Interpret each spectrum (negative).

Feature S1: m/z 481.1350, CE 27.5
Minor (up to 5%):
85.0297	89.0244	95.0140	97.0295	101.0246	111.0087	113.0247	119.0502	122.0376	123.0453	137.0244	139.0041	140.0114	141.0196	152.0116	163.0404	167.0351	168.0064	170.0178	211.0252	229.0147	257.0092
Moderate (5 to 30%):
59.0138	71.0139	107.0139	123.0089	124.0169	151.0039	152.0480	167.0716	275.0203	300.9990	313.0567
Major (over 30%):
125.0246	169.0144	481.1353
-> [M-H]- of C22H26O12; a weak lead is COc1cc(CCO)ccc1OC1OC(COC(=O)c2cc(O)c(O)c(O)c2)C(O)C(O)C1O or something close to it.
Candidates for C22H26O12 [M-H]-, with the chance of each: COc1cc(CCO)ccc1OC1OC(COC(=O)c2cc(O)c(O)c(O)c2)C(O)C(O)C1O (36%); not listed (64%)
Peak formulas, by exact mass: 59.0138 = C2H3O2-; 71.0139 = C3H3O2-; 85.0297 = C4H5O2-; 89.0244 = C3H5O3-; 101.0246 = C4H5O3-; 113.0247 = C5H5O3-; 119.0502 = C8H7O-; 124.0169 = C6H4O3-•; 125.0246 = C6H5O3-; 141.0196 = C6H5O4-; 152.0480 = C8H8O3-•; 163.0404 = C9H7O3-; 167.0716 = C9H11O3-; 169.0144 = C7H5O5-; 275.0203 = C13H7O7-; 313.0567 = C13H13O9- (C9H12O3 lost); 481.1353 = C22H25O12- (precursor)

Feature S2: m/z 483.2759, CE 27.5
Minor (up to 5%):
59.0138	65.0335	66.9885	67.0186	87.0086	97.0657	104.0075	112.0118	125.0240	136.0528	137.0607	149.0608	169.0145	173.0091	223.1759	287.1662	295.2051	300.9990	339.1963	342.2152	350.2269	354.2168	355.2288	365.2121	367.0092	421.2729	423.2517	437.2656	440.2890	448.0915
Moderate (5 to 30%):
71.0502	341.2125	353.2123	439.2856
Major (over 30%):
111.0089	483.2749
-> Tentative composition C29H39O6-.
Candidates for C29H40O6 [M-H]-, with the chance of each: C=C(CCC(C)C1CCC2C3=C(C(=O)C(O)C21C)C1(C)CCC(=O)C(C)C1CC3=O)C(C)C(=O)O (15%); C=C(CCC(C)C1CCC2(O)C3=C(C(=O)CC12C)C1(C)CCC(=O)C(C)C1CC3=O)C(C)C(=O)O (14%); C=C(CCC(=C)C1CCC2C3=C(C(=O)C(O)C12C)C1(C)CCC(O)C(C)C1CC3=O)C(C)C(=O)O (8%); not listed (63%)
Peak formulas, by exact mass: 71.0502 = C4H7O-; 87.0086 = C3H3O3-; 111.0089 = C5H3O3-; 137.0607 = C8H9O2-; 173.0091 = C6H5O6-; 339.1963 = C22H27O3- (C7H12O3 lost); 341.2125 = C22H29O3- (C7H10O3 lost); 353.2123 = C23H29O3- (C6H10O3 lost); 355.2288 = C23H31O3- (C6H8O3 lost); 365.2121 = C24H29O3- (C5H10O3 lost); 439.2856 = C28H39O4- (CO2 lost); 483.2749 = C29H39O6- (precursor)

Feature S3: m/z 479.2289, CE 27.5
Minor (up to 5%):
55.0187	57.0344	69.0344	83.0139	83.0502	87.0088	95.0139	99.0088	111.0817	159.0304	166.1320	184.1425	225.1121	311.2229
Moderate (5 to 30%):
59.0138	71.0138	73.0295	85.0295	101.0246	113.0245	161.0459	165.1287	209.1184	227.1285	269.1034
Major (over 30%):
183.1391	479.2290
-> Tentative composition C25H35O9-.
Peak formulas, by exact mass: 59.0138 = C2H3O2-; 71.0138 = C3H3O2-; 73.0295 = C3H5O2-; 83.0139 = C4H3O2-; 85.0295 = C4H5O2-; 101.0246 = C4H5O3-; 113.0245 = C5H5O3-; 161.0459 = C6H9O5-; 165.1287 = C11H17O-; 183.1391 = C11H19O2-; 209.1184 = C12H17O3-; 227.1285 = C12H19O4-; 269.1034 = C13H17O6-; 479.2290 = C25H35O9- (precursor)

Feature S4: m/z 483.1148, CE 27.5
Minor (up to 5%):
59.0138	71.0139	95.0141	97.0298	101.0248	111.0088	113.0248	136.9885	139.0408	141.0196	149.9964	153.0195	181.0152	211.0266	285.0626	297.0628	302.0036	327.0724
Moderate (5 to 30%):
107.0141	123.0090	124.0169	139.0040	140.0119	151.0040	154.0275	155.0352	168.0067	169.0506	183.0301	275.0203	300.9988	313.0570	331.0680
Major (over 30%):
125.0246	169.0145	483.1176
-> [M-H]- of C21H24O13; a weak lead is COc1cc(OC2OC(COC(=O)c3cc(O)c(O)c(O)c3)C(O)C(O)C2O)cc(O)c1OC or something close to it.
Candidates for C21H24O13 [M-H]-, with the chance of each: COc1cc(OC2OC(COC(=O)c3cc(O)c(O)c(O)c3)C(O)C(O)C2O)cc(O)c1OC (7%); COc1cc(OC2OC(COC(=O)c3cc(O)c(O)c(O)c3)C(O)C(O)C2O)cc(OC)c1O (3%); not listed (90%)
Peak formulas, by exact mass: 59.0138 = C2H3O2-; 71.0139 = C3H3O2-; 95.0141 = C5H3O2-; 97.0298 = C5H5O2-; 111.0088 = C5H3O3-; 113.0248 = C5H5O3-; 124.0169 = C6H4O3-•; 125.0246 = C6H5O3-; 140.0119 = C6H4O4-•; 141.0196 = C6H5O4-; 153.0195 = C7H5O4-; 154.0275 = C7H6O4-•; 155.0352 = C7H7O4-; 168.0067 = C7H4O5-•; 169.0145 = C7H5O5-; 169.0506 = C8H9O4-; 181.0152 = C8H5O5-; 183.0301 = C8H7O5-; 275.0203 = C13H7O7-; 285.0626 = C12H13O8- (C9H10O5 lost); 313.0570 = C13H13O9- (C8H10O4 lost); 327.0724 = C14H15O9- (C7H8O4 lost); 331.0680 = C13H15O10- (C8H8O3 lost); 483.1176 = C21H23O13- (precursor)

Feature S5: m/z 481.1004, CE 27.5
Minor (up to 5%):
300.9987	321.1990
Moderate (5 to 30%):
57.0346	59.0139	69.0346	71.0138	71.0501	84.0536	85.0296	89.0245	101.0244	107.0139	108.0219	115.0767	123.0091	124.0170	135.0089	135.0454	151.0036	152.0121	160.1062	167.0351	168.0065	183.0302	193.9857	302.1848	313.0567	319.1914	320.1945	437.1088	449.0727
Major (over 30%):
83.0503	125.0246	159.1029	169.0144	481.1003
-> Formula candidates: C21H21O13-, score 0.53. The first would be C21H22O13 as [M-H]-. Assuming C21H21O13-: main product ions: 449.0727 C20H17O12-, 437.1088 C20H21O11-, 313.0567 C13H13O9-, 183.0302 C8H7O5-, 169.0144 C7H5O5-, 167.0351 C8H7O4-, 135.0454 C8H7O2-, 125.0246 C6H5O3-, 115.0767 C6H11O2-, 101.0244 C4H5O3-, 89.0245 C3H5O3-, 85.0296 C4H5O2-, 83.0503 C5H7O-, 71.0501 C4H7O-, 71.0138 C3H3O2-, 69.0346 C4H5O-, 59.0139 C2H3O2-, 57.0346 C3H5O-.

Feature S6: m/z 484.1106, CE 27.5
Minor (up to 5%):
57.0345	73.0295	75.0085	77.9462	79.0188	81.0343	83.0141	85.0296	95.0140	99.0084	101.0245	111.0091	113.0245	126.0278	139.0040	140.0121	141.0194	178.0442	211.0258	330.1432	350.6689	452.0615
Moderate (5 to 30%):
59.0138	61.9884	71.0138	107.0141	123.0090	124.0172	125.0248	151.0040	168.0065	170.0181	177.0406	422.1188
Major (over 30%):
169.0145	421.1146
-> By mass alone: 125.0248 C6H5O3-, 71.0138 C3H3O2-, 59.0138 C2H3O2-.

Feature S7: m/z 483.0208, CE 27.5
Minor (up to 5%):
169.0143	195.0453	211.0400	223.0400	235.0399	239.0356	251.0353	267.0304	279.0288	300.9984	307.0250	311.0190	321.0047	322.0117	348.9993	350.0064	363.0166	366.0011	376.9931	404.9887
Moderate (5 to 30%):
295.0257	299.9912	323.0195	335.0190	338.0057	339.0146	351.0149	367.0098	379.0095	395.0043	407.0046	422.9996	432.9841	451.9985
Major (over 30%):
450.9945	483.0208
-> [M-H]- of C22H12O13; a weak lead is COC(=O)c1cc(O)c(O)c(O)c1-c1c(O)c(O)c2oc(=O)c3cc(O)c(O)c4oc(=O)c1c2c43 or something close to it. Likely class: Tannins.

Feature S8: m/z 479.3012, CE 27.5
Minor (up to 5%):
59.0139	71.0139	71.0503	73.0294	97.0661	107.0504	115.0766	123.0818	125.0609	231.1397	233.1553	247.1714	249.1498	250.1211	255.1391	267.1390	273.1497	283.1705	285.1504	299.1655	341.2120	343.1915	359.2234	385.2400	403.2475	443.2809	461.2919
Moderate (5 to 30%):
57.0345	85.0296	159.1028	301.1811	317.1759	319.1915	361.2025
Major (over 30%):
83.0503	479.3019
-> Likely Ecdysterone, CC(C)(O)CCC(O)C(C)(O)C1CCC2(O)C3=CC(=O)C4CC(O)C(O)CC4(C)C3CCC12C or a close isomer (C27H44O7, [M-H]-).
Candidates for C27H44O7 [M-H]-, with the chance of each: Ecdysterone, CC(C)(O)CCC(O)C(C)(O)C1CCC2(O)C3=CC(=O)C4CC(O)C(O)CC4(C)C3CCC12C (21%); not listed (79%)
Peak formulas, by exact mass: 57.0345 = C3H5O-; 59.0139 = C2H3O2-; 71.0139 = C3H3O2-; 71.0503 = C4H7O-; 73.0294 = C3H5O2-; 83.0503 = C5H7O-; 85.0296 = C4H5O2-; 97.0661 = C6H9O-; 107.0504 = C7H7O-; 115.0766 = C6H11O2-; 123.0818 = C8H11O-; 125.0609 = C7H9O2-; 159.1028 = C8H15O3-; 231.1397 = C15H19O2-; 233.1553 = C15H21O2-; 247.1714 = C16H23O2-; 249.1498 = C15H21O3-; 255.1391 = C17H19O2-; 273.1497 = C17H21O3-; 301.1811 = C19H25O3- (C8H18O4 lost); 317.1759 = C19H25O4- (C8H18O3 lost); 319.1915 = C19H27O4- (C8H16O3 lost); 359.2234 = C22H31O4- (C5H12O3 lost); 361.2025 = C21H29O5- (C6H14O2 lost); 385.2400 = C24H33O4- (C3H10O3 lost); 443.2809 = C27H39O5- (2 H2O lost); 461.2919 = C27H41O6- (H2O lost); 479.3019 = C27H43O7- (precursor)

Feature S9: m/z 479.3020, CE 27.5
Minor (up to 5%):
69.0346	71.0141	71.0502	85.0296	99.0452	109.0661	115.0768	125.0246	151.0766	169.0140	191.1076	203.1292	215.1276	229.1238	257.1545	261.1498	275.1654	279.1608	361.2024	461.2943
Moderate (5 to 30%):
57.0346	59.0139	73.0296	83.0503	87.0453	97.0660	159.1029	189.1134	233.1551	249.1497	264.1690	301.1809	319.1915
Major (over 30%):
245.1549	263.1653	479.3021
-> Likely Ecdysterone, CC(C)(O)CCC(O)C(C)(O)C1CCC2(O)C3=CC(=O)C4CC(O)C(O)CC4(C)C3CCC12C or a close isomer (C27H44O7, [M-H]-).
Candidates for C27H44O7 [M-H]-, with the chance of each: Ecdysterone, CC(C)(O)CCC(O)C(C)(O)C1CCC2(O)C3=CC(=O)C4CC(O)C(O)CC4(C)C3CCC12C (44%); 25S-Inokosterone, CC(CO)CCC(O)C(C)(O)C1CCC2(O)C3=CC(=O)C4CC(O)C(O)CC4(C)C3CCC12C (11%); Pterosterone, CC(C)C(O)CC(O)C(C)(O)C1CCC2(O)C3=CC(=O)C4CC(O)C(O)CC4(C)C3CCC12C (5%); not listed (40%)
Peak formulas, by exact mass: 57.0346 = C3H5O-; 59.0139 = C2H3O2-; 71.0141 = C3H3O2-; 73.0296 = C3H5O2-; 83.0503 = C5H7O-; 85.0296 = C4H5O2-; 87.0453 = C4H7O2-; 97.0660 = C6H9O-; 99.0452 = C5H7O2-; 109.0661 = C7H9O-; 159.1029 = C8H15O3-; 189.1134 = C9H17O4-; 233.1551 = C15H21O2-; 245.1549 = C16H21O2-; 249.1497 = C15H21O3-; 261.1498 = C16H21O3-; 263.1653 = C16H23O3-; 275.1654 = C17H23O3-; 301.1809 = C19H25O3- (C8H18O4 lost); 319.1915 = C19H27O4- (C8H16O3 lost); 361.2024 = C21H29O5- (C6H14O2 lost); 479.3021 = C27H43O7- (precursor)

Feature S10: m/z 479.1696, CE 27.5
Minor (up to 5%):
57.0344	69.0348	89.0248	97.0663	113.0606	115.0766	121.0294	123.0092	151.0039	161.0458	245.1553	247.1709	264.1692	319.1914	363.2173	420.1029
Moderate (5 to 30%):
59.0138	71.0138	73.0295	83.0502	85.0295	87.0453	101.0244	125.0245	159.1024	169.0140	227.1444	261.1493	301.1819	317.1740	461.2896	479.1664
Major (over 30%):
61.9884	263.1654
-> By mass alone: 125.0245 C6H5O3-, 101.0244 C4H5O3-, 87.0453 C4H7O2-, 85.0295 C4H5O2-, 83.0502 C5H7O-, 73.0295 C3H5O2-, 71.0138 C3H3O2-, 59.0138 C2H3O2-.

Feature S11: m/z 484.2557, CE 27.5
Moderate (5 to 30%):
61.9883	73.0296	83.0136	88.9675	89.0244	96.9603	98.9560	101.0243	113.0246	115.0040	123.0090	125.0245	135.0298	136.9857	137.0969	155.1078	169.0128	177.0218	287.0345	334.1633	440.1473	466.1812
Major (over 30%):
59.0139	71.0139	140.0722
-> Tentative composition C24H38NO9-.
Peak formulas, by exact mass: 59.0139 = C2H3O2-; 71.0139 = C3H3O2-; 73.0296 = C3H5O2-; 83.0136 = C4H3O2-; 89.0244 = C3H5O3-; 101.0243 = C4H5O3-; 113.0246 = C5H5O3-; 115.0040 = C4H3O4-; 125.0245 = C6H5O3-; 135.0298 = C4H7O5-; 137.0969 = C9H13O-; 140.0722 = C7H10NO2-; 155.1078 = C9H15O2-

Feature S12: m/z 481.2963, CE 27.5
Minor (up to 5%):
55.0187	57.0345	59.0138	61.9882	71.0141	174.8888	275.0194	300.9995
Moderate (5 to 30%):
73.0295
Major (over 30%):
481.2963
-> Tentative composition C30H41O5-.
Peak formulas, by exact mass: 55.0187 = C3H3O-; 57.0345 = C3H5O-; 59.0138 = C2H3O2-; 71.0141 = C3H3O2-; 73.0295 = C3H5O2-; 481.2963 = C30H41O5- (precursor)

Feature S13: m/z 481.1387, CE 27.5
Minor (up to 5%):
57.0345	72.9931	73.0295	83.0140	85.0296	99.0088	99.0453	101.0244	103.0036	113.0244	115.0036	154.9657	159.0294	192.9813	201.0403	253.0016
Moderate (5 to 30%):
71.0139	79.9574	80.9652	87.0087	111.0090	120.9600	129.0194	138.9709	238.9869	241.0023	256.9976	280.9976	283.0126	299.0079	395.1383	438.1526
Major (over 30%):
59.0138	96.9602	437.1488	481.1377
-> C19H29O12S-; most likely C19H30O12S as [M-H]-. No structure assigned.
Peak formulas, by exact mass: 59.0138 = C2H3O2-; 71.0139 = C3H3O2-; 80.9652 = HO3S-; 87.0087 = C3H3O3-; 96.9602 = HO4S-; 99.0088 = C4H3O3-; 111.0090 = C5H3O3-; 120.9600 = C2HO4S-; 129.0194 = C5H5O4-; 138.9709 = C2H3O5S-; 238.9869 = C6H7O8S-; 241.0023 = C6H9O8S-; 256.9976 = C6H9O9S-; 280.9976 = C8H9O9S-; 283.0126 = C8H11O9S- (C11H18O3 lost); 299.0079 = C8H11O10S- (C11H18O2 lost); 395.1383 = C16H27O9S- (C3H2O3 lost); 437.1488 = C18H29O10S- (CO2 lost); 481.1377 = C19H29O12S- (precursor)

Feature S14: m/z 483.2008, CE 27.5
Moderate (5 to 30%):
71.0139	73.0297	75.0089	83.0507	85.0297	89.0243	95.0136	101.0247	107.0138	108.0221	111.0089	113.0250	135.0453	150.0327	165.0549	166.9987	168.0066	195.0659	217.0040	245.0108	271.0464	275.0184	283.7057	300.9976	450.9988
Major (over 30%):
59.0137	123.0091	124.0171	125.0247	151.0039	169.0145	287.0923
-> By mass alone: 125.0247 C6H5O3-, 113.0250 C5H5O3-, 111.0089 C5H3O3-, 101.0247 C4H5O3-, 95.0136 C5H3O2-, 89.0243 C3H5O3-, 85.0297 C4H5O2-, 83.0507 C5H7O-, 75.0089 C2H3O3-, 73.0297 C3H5O2-, 71.0139 C3H3O2-, 59.0137 C2H3O2-. Formula candidates: C27H31O8-, score 0.23.

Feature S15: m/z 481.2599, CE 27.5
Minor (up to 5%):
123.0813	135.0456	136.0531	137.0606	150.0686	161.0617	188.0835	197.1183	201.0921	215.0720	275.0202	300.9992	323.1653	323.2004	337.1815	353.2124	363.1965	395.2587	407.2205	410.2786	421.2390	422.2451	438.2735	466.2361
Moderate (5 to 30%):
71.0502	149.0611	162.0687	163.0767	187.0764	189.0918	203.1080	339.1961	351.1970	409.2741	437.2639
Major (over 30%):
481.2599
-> Tentative composition C29H37O6-.
Peak formulas, by exact mass: 71.0502 = C4H7O-; 123.0813 = C8H11O-; 135.0456 = C8H7O2-; 136.0531 = C8H8O2-•; 137.0606 = C8H9O2-; 149.0611 = C9H9O2-; 161.0617 = C10H9O2-; 162.0687 = C10H10O2-•; 163.0767 = C10H11O2-; 187.0764 = C12H11O2-; 189.0918 = C12H13O2-; 197.1183 = C11H17O3-; 201.0921 = C13H13O2-; 203.1080 = C13H15O2-; 215.0720 = C13H11O3-; 323.1653 = C21H23O3- (C8H14O3 lost); 337.1815 = C22H25O3- (C7H12O3 lost); 339.1961 = C22H27O3- (C7H10O3 lost); 351.1970 = C23H27O3- (C6H10O3 lost); 353.2124 = C23H29O3- (C6H8O3 lost); 363.1965 = C24H27O3- (C5H10O3 lost); 395.2587 = C26H35O3- (C3H2O3 lost); 409.2741 = C27H37O3- (C2O3 lost); 421.2390 = C27H33O4- (C2H4O2 lost); 422.2451 = C27H34O4-•; 481.2599 = C29H37O6- (precursor)

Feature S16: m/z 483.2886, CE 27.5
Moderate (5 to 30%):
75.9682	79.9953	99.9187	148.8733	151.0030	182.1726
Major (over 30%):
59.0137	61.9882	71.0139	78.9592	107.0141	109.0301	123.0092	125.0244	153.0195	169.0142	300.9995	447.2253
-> By mass alone: 125.0244 C6H5O3-, 109.0301 C6H5O2-, 71.0139 C3H3O2-, 59.0137 C2H3O2-.

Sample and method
Study organism: Stachyurus yunnanensis
MS platform: Q Exactive
Dataset: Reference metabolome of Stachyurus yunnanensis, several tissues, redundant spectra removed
